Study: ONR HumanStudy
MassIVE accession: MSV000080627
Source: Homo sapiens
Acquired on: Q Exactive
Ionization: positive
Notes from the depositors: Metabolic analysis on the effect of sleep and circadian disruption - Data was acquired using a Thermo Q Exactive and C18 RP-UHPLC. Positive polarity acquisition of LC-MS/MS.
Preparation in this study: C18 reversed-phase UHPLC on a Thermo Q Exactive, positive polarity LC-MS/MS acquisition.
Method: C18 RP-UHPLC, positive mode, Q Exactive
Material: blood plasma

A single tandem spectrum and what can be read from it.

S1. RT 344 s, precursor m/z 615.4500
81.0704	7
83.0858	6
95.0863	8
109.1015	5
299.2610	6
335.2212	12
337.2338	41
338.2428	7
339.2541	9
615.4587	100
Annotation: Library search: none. No formula scored well. Low-mass fragments fit 109.1015 C8H13+, 95.0863 C7H11+, 83.0858 C6H11+, 81.0704 C6H9+.
